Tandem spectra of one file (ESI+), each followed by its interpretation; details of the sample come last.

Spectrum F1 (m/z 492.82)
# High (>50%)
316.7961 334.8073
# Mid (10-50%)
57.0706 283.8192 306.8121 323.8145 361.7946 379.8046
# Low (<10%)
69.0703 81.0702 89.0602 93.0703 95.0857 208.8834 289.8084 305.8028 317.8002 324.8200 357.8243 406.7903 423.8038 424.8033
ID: Reads as inorganic or metal-containing ion. tR 589 s.

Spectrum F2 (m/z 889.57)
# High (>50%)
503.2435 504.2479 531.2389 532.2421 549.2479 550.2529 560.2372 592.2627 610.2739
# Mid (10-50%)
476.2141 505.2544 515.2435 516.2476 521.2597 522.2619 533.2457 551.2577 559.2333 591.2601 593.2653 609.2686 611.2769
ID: Not annotated. tR 590 s.

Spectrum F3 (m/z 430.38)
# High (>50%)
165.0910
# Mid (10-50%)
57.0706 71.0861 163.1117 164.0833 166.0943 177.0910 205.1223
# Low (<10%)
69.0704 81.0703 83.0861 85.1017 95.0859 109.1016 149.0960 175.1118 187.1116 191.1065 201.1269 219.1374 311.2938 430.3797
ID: By mass alone: 163.1117 C11H15O+, 149.0960 C10H13O+, 95.0859 C7H11+, 85.1017 C6H13+, 71.0861 C5H11+. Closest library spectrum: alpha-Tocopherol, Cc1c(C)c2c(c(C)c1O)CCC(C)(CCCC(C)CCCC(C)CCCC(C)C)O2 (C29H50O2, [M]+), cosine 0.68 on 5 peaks; too weak to name it. tR 590 s.

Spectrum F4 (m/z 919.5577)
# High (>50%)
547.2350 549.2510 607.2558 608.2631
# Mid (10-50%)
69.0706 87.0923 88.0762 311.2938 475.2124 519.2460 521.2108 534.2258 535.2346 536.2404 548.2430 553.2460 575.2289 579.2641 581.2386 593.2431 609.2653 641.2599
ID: By mass alone: 88.0762 C4H10NO+, 87.0923 C4H11N2+. tR 592 s.

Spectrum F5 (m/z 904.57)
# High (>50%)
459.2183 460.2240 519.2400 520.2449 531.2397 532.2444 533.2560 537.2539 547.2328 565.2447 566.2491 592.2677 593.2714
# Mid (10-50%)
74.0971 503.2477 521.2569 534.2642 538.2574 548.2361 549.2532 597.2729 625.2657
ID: Best ion formula, uncertain: C55H75N4O7+. The selected precursor is its M+1 isotope peak. tR 594 s.

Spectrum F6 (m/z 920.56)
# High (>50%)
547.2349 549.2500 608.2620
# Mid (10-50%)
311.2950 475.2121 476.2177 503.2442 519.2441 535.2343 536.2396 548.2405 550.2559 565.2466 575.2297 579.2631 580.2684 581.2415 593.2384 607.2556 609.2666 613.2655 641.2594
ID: C55H75N4O8+; most likely C55H74N4O8 as [M+H]+. No structure assigned. The selected precursor is its M+1 isotope peak. tR 594 s.

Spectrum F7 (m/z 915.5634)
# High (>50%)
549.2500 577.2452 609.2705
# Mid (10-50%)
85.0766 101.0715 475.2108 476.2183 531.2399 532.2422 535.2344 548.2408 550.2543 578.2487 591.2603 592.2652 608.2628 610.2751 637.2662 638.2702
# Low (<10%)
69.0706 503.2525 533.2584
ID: By mass alone: 101.0715 C4H9N2O+, 85.0766 C4H9N2+. tR 595 s.

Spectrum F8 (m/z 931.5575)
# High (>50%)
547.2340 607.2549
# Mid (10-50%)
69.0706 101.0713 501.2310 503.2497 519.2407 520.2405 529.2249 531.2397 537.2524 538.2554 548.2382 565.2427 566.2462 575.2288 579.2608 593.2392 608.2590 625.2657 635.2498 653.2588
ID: By mass alone: 101.0713 C4H9N2O+. tR 596 s.

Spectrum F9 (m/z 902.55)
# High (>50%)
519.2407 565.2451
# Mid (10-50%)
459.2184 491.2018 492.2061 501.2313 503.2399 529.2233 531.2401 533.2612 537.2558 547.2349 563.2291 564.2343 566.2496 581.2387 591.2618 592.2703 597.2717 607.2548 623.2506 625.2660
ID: Best ion formula, uncertain: C55H73N4O7+. The selected precursor is its M+1 isotope peak. tR 597 s.

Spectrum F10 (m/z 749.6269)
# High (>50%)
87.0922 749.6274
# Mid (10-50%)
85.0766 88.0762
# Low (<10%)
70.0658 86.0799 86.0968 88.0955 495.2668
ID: By mass alone: 88.0762 C4H10NO+, 87.0922 C4H11N2+, 85.0766 C4H9N2+. tR 598 s.

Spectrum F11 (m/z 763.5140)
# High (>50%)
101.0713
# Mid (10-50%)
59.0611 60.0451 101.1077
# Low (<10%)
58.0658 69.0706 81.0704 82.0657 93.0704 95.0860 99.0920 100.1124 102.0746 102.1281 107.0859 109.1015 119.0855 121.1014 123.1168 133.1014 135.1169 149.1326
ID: By mass alone: 102.1281 C6H16N+, 101.1077 C5H13N2+, 101.0713 C4H9N2O+, 99.0920 C5H11N2+, 95.0860 C7H11+, 81.0704 C6H9+. tR 598 s.

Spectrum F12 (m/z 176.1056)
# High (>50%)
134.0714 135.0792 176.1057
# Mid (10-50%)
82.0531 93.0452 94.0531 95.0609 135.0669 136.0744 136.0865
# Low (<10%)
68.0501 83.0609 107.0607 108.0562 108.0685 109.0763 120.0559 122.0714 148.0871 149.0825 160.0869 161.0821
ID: By mass alone: 161.0821 C8H9N4+, 149.0825 C7H9N4+, 148.0871 C8H10N3+, 135.0669 C6H7N4+, 134.0714 C7H8N3+, 122.0714 C6H8N3+, 120.0559 C6H6N3+, 68.0501 C4H6N+. tR 598 s.

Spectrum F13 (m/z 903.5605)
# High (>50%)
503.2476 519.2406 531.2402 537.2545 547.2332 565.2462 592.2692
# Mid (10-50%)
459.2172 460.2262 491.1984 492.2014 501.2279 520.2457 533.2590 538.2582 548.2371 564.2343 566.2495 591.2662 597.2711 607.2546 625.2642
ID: No annotation. tR 599 s.

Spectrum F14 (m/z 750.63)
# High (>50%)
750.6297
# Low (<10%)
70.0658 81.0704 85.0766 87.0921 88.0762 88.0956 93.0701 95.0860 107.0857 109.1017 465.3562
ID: By mass alone: 109.1017 C8H13+, 107.0857 C8H11+, 95.0860 C7H11+, 93.0701 C7H9+, 88.0762 C4H10NO+, 87.0921 C4H11N2+, 85.0766 C4H9N2+, 81.0704 C6H9+. tR 600 s.

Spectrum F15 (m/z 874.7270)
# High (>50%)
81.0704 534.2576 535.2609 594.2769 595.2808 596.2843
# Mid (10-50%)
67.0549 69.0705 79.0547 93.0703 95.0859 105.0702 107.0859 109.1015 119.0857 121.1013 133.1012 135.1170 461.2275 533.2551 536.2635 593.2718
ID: By mass alone: 119.0857 C9H11+, 109.1015 C8H13+, 107.0859 C8H11+, 105.0702 C8H9+, 95.0859 C7H11+, 93.0703 C7H9+, 81.0704 C6H9+, 69.0705 C5H9+. tR 600 s.

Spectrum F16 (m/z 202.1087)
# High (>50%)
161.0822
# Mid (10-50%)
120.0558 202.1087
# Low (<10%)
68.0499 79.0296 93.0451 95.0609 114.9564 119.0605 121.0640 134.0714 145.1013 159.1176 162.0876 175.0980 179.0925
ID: By mass alone: 161.0822 C8H9N4+, 120.0558 C6H6N3+, 93.0451 C5H5N2+. tR 601 s.

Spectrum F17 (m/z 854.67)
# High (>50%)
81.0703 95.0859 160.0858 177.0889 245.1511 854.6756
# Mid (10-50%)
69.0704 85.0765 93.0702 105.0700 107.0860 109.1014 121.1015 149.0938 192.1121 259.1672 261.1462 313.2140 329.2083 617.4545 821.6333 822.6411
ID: By mass alone: 109.1014 C8H13+, 107.0860 C8H11+, 105.0700 C8H9+, 95.0859 C7H11+, 93.0702 C7H9+, 85.0765 C4H9N2+, 81.0703 C6H9+, 69.0704 C5H9+. tR 601 s.

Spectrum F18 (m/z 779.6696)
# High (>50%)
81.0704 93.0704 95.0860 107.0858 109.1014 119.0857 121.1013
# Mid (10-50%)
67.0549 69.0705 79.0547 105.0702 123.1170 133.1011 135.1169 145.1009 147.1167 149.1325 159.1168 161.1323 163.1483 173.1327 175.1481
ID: By mass alone: 135.1169 C10H15+, 119.0857 C9H11+, 109.1014 C8H13+, 107.0858 C8H11+, 105.0702 C8H9+, 95.0860 C7H11+, 93.0704 C7H9+, 81.0704 C6H9+. tR 602 s.

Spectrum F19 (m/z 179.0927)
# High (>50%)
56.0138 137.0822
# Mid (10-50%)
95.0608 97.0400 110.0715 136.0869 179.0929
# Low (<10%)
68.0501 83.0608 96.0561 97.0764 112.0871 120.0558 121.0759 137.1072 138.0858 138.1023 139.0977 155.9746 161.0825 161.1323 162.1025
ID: By mass alone: 161.0825 C8H9N4+, 137.0822 C6H9N4+, 136.0869 C7H10N3+, 110.0715 C5H8N3+, 97.0764 C5H9N2+, 97.0400 C4H5N2O+, 95.0608 C5H7N2+, 68.0501 C4H6N+. tR 603 s.

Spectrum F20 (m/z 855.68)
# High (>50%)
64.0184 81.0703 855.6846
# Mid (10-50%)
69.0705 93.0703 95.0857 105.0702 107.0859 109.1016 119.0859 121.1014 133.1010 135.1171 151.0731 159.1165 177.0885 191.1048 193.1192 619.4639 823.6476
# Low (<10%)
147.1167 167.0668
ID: By mass alone: 133.1010 C10H13+, 109.1016 C8H13+, 107.0859 C8H11+, 105.0702 C8H9+, 95.0857 C7H11+, 93.0703 C7H9+, 81.0703 C6H9+, 64.0184 C4H2N+. tR 604 s.

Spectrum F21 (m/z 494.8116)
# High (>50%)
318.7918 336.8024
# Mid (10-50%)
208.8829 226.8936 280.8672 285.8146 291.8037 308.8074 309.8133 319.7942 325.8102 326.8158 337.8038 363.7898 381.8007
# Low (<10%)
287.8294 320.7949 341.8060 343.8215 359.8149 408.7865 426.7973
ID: Reads as inorganic or metal-containing ion. tR 604 s.

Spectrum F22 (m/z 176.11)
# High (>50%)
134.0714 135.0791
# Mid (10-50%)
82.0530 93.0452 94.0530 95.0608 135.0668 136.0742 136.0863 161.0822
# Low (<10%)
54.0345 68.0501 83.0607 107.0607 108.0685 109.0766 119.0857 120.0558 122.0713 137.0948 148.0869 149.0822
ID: Unassigned. tR 605 s.

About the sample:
Organism: Euphorbiaceae
MS platform: Q-Exactive Plus
Preparation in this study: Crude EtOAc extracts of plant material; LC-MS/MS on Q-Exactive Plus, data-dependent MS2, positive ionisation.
This injection: extract: ethyl acetate; material: plant crude extract; setting: New Caledonia; method: Q-Exactive Plus, ddMS2, positive mode
Project: New Caledonian Euphorbiaceae part2
